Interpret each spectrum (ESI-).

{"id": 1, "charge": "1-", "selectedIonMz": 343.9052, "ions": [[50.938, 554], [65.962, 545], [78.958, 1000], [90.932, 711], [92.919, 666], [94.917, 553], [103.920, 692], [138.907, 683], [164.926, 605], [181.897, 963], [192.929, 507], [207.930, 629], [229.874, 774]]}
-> Likely inorganic or metal-containing ion. Observed at 1.3 min. Energy setting: 40.

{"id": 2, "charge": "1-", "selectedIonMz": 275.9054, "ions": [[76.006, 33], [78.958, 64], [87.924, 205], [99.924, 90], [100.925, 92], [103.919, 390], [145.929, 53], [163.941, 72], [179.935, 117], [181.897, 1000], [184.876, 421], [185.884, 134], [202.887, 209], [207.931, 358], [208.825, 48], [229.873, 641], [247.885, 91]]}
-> Likely inorganic or metal-containing ion. The spectrum may be mixed. Observed at 1.3 min. Energy setting: 40.

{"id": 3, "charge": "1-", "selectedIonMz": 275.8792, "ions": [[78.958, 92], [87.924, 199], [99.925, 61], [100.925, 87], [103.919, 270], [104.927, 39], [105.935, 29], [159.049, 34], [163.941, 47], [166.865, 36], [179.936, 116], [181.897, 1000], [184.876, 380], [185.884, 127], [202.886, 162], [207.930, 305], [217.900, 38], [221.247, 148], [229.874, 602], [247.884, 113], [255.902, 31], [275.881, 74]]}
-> Likely inorganic or metal-containing ion. The spectrum may be mixed. Observed at 1.3 min. Energy setting: 40.

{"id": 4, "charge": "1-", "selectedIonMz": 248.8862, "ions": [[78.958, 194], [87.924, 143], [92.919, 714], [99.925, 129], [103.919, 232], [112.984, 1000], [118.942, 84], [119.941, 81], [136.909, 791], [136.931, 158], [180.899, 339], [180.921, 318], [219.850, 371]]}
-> Likely inorganic or metal-containing ion. The spectrum may be mixed. Observed at 1.3 min. Energy setting: 40.

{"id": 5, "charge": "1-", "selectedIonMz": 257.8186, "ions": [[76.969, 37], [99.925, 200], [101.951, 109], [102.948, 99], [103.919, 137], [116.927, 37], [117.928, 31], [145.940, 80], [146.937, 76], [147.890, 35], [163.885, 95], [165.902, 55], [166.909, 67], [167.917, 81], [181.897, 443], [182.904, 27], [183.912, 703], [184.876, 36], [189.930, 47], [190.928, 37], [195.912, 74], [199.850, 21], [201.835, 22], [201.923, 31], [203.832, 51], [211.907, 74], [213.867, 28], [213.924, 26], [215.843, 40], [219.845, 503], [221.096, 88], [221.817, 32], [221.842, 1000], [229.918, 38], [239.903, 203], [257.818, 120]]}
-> Likely inorganic or metal-containing ion. The spectrum may be mixed. Observed at 1.3 min. Energy setting: 40.

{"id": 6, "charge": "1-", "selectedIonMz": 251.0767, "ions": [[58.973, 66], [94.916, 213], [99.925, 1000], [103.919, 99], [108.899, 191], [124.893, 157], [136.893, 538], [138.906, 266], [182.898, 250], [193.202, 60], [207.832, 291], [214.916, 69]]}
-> Likely inorganic or metal-containing ion. The spectrum may be mixed. Observed at 1.3 min. Energy setting: 40.

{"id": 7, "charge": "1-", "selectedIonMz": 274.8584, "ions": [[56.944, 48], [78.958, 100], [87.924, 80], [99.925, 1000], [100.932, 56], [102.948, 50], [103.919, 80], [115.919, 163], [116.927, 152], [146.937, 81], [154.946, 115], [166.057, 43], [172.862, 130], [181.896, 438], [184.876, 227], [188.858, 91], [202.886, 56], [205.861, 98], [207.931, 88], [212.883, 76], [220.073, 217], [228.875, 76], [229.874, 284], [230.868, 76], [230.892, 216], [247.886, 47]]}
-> Likely inorganic or metal-containing ion. Observed at 1.3 min. Energy setting: 40.

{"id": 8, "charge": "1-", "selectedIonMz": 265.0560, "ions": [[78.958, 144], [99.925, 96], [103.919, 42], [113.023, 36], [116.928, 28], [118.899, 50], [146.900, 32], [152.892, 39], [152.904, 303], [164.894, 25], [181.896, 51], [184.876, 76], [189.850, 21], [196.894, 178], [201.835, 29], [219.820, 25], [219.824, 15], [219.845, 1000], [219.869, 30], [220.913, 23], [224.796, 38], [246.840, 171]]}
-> Likely inorganic or metal-containing ion. The spectrum may be mixed. Observed at 1.3 min. Energy setting: 40.

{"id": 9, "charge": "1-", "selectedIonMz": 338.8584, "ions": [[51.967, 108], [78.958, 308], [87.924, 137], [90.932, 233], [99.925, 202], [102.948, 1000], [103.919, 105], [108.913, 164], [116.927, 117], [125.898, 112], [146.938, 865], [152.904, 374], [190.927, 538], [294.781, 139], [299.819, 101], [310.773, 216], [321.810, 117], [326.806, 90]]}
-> Likely inorganic or metal-containing ion. Observed at 1.3 min. Energy setting: 40.

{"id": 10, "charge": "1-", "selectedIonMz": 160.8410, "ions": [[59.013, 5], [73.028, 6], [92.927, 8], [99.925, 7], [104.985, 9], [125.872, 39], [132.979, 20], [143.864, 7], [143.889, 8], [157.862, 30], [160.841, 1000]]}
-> Likely inorganic or metal-containing ion. Observed at 1.3 min. Energy setting: 40.

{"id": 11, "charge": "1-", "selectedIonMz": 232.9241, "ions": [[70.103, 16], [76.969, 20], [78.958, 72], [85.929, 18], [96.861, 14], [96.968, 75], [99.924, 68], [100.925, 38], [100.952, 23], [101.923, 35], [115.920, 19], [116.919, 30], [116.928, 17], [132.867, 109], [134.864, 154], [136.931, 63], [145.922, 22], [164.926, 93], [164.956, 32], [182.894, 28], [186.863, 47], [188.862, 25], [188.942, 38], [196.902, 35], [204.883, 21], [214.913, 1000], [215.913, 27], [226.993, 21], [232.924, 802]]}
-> Likely inorganic or metal-containing ion. Observed at 1.3 min. Energy setting: 40.

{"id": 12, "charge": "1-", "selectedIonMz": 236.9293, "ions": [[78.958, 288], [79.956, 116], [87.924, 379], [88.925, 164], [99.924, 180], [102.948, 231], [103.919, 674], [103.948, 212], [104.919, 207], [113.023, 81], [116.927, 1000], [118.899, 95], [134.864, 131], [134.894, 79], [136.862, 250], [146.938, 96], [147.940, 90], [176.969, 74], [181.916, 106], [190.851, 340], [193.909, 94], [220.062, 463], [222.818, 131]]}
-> Likely inorganic or metal-containing ion. Observed at 1.3 min. Energy setting: 40.

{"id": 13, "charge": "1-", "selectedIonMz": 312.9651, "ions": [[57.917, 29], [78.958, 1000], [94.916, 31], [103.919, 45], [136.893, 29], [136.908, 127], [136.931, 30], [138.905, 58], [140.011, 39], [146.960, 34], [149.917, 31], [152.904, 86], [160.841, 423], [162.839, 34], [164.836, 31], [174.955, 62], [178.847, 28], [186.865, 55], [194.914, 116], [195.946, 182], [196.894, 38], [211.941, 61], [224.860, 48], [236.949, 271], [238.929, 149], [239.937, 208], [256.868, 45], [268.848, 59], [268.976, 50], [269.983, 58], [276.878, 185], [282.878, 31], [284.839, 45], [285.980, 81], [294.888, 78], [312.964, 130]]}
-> Likely inorganic or metal-containing ion. Observed at 1.3 min. Energy setting: 40.

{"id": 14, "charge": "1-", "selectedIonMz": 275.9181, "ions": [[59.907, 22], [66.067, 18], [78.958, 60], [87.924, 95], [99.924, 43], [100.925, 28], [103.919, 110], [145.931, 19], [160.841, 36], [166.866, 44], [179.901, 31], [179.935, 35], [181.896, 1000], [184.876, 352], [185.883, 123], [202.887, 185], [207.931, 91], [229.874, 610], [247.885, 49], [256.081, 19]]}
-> Likely inorganic or metal-containing ion. The spectrum may be mixed. Observed at 1.3 min. Energy setting: 40.

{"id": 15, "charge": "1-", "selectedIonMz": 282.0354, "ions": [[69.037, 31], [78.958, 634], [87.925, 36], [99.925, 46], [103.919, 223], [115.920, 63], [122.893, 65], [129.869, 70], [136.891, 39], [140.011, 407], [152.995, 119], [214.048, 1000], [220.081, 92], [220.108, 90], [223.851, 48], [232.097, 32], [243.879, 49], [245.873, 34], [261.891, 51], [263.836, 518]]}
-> Tentatively glycerol-3-phosphoethanolamine, NCCOP(=O)(O)OCC(O)CO (C5H14NO6P, [M-H+HCOONa]-). This ion alone may not settle the call. Observed at 1.3 min. Energy setting: 40.
Peak assignments: m/z 214.048 C5H13NO6P- (loss of CHNaO2) | m/z 152.995 C3H6O5P- | m/z 140.011 C2H7NO4P- | m/z 78.958 O3P-

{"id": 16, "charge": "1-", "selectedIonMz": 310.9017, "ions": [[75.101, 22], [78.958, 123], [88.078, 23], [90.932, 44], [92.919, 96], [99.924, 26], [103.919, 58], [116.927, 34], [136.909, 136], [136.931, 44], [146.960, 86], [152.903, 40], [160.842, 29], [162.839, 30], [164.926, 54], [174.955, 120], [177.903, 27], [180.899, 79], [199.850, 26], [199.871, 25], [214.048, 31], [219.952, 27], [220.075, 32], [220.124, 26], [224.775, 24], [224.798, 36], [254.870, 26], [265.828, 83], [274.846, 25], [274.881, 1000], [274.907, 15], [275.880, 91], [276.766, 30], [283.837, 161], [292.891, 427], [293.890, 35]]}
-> Likely inorganic or metal-containing ion. Observed at 1.3 min. Energy setting: 40.

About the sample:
Source: Edwardsiella tarda
Mass spectrometer: Agilent 6470A
Preparation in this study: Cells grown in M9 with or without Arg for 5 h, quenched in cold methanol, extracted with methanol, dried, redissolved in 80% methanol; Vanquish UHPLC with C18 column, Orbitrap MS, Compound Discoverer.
Sample metadata: medium: M9 minimal medium; strain: ATCC 15947; material: Bacterial cells; time: 5 h; treatment: exogenous L-arginine
Data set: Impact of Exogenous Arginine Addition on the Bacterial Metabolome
